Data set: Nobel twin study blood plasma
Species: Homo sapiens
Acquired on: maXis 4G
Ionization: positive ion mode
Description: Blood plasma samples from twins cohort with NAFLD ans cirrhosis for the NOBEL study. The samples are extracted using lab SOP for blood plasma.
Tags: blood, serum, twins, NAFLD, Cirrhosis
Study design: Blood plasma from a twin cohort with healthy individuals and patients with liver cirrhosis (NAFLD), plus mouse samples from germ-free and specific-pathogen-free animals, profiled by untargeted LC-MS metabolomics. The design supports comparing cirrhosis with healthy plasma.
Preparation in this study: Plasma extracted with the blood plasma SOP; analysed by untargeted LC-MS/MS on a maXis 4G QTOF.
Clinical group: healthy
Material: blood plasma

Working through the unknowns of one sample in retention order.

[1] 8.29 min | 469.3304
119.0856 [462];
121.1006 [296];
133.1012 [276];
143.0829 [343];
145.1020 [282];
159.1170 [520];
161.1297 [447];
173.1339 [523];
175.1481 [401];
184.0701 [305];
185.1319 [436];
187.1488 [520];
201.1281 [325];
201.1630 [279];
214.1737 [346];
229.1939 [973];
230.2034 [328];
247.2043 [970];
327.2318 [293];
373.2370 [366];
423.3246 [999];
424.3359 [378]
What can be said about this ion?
Mass differences fit CH2O2 to 423.3246. Fragments with one fitting formula: 133.1012 C10H13+, 121.1006 C9H13+, 119.0856 C9H11+. No formula scored well. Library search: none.

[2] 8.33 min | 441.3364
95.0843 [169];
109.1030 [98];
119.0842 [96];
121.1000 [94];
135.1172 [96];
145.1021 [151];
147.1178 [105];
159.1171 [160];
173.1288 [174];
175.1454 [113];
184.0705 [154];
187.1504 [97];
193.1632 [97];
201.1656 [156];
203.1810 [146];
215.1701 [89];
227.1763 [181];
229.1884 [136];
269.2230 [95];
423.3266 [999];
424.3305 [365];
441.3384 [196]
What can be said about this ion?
Ion formula C29H45O3+; adduct and structure open.

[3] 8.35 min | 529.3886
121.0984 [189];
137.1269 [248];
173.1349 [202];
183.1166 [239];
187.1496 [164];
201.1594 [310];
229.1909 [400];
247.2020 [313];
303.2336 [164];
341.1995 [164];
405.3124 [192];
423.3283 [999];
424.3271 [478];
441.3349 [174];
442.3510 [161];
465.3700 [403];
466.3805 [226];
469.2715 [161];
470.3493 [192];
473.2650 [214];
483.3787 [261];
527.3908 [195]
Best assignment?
Ion formula C33H53O5+; adduct and structure open. This scan alone may not settle the call. Some main peaks are unassigned, so the spectrum may be mixed.

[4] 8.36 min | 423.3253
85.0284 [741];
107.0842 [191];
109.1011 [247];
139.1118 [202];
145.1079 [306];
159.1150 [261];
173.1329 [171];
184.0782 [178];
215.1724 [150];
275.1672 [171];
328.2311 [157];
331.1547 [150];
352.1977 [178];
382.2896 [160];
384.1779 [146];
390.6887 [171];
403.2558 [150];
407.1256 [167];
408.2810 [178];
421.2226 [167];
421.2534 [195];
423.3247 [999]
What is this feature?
Ion formula C29H43O2+; adduct and structure open. May be an in-source fragment. Some main peaks are unassigned, so the spectrum may be mixed.

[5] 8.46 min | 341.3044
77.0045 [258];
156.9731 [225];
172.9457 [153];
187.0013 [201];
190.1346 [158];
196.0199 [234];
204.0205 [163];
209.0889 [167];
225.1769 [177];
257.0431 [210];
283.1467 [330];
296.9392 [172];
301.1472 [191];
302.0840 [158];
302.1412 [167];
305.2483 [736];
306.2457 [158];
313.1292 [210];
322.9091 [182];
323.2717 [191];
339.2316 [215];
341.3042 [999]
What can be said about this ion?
Ion formula probably C21H41O3+. This scan alone may not settle the call. Some main peaks are unassigned, so the spectrum may be mixed.

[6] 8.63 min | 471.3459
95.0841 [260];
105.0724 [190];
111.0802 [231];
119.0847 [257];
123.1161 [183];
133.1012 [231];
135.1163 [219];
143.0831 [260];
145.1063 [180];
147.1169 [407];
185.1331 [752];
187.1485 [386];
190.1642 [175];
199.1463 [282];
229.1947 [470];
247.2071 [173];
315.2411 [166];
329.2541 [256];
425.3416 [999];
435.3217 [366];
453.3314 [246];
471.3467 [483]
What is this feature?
Ion formula C30H47O4+; adduct and structure open.

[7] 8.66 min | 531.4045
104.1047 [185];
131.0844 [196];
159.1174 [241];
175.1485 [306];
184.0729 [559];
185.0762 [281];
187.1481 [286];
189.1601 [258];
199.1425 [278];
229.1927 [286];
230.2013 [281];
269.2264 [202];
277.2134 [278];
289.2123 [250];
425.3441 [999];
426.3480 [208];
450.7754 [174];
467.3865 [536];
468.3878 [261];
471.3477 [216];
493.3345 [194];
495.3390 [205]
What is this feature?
Mass differences fit CH2O2 + H2O to 467.3865. No formula scored well. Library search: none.

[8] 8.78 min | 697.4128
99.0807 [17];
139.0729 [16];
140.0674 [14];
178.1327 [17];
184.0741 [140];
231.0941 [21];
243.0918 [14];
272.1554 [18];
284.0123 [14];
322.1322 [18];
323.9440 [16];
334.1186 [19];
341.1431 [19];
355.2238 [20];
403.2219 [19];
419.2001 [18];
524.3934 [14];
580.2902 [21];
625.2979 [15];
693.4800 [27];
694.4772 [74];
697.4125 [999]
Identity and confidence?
Fragments with one fitting formula: 99.0807 C6H11O+. No formula scored well. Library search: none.

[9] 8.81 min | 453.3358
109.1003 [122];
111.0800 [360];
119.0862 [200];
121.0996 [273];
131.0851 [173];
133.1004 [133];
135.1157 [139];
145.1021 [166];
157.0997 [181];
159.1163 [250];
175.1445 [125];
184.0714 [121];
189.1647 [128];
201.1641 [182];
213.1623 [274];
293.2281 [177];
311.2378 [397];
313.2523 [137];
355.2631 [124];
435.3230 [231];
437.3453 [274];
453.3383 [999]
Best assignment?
Fragments with one fitting formula: 159.1163 C12H15+, 133.1004 C10H13+, 131.0851 C10H11+, 111.0800 C7H11O+, 109.1003 C8H13+. No formula scored well. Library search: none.

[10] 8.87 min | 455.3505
81.0701 [139] "C6H9+";
95.0836 [130];
107.0857 [195] "C8H11+";
111.0809 [224] "C7H11O+";
119.0835 [162];
133.1005 [169] "C10H13+";
135.1164 [130] "C10H15+";
145.0997 [178];
147.1167 [148] "C11H15+";
159.1176 [147];
171.1157 [125] "C13H15+";
175.1469 [167] "C13H19+";
185.1320 [179] "C14H17+";
187.1467 [127] "C14H19+";
201.1632 [212] "C15H21+";
203.1794 [204] "C15H23+";
235.1693 [144] "C15H23O2+";
295.2422 [205] "C22H31+";
425.3432 [173];
437.3419 [999];
438.3493 [157] "C30H46O2+•";
455.3523 [434] "C30H47O3+ (precursor)"
What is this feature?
Likely formula C30H46O3 ([M+H]+, ion C30H47O3+). (p = 0.70).
Candidates for C30H46O3 [M+H]+, with the chance of each: 8% 3-epidehydrotrametenolic acid, CC(C)=CCCC(C(=O)O)C1CCC2(C)C3=CCC4C(C)(CCC(O)C4(C)C)C3=CCC12C; 6% Ganoderic Acid Y, CC(=CCCC(C)C1CCC2(C)C3=CCC4C(C)(CCC(O)C4(C)C)C3=CCC12C)C(=O)O; 86% something else

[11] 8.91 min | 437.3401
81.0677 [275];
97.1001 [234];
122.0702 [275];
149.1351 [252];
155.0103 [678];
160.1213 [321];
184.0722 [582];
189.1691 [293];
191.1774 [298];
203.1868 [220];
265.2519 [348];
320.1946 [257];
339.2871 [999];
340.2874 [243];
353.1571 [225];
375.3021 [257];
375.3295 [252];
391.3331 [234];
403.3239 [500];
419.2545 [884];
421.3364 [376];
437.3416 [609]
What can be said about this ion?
Mass differences fit CH2O2 to 391.3331. No formula scored well. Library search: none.

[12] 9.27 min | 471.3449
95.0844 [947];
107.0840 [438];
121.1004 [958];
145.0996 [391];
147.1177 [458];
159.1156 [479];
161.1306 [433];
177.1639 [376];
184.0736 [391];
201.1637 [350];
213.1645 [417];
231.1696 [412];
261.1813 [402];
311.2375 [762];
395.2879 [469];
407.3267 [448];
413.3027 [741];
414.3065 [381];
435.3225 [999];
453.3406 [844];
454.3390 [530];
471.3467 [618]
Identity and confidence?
Mass differences fit 2 H2O to 435.3225. Fragments with one fitting formula: 121.1004 C9H13+. No formula scored well. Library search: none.

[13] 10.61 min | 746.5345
124.9995 [77] "C2H6O4P+";
184.0732 [999] "C5H15NO4P+";
185.0761 [60];
728.5231 [246] "C40H75NO8P+ loss of H2O";
729.5190 [106];
730.5250 [40]
What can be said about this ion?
Tentatively the lipid PC 32:2;O (C40H76NO9P, [M+H]+). (p = 0.81)

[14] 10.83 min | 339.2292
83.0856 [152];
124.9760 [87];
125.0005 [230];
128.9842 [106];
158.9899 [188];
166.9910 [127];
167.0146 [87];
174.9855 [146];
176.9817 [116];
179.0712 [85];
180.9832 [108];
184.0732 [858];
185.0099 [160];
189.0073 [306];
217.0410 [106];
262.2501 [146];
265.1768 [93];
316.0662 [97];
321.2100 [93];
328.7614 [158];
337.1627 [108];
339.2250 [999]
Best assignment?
Fragments with one fitting formula: 83.0856 C6H11+. No formula scored well. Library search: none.

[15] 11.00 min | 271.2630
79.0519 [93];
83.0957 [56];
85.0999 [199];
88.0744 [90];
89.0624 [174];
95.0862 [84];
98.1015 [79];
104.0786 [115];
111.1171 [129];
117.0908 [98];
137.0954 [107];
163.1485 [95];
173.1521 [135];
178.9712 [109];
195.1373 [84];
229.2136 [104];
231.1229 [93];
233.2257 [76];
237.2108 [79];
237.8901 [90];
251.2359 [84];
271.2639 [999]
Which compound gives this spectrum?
Likely formula C17H34O2 ([M+H]+, ion C17H35O2+).
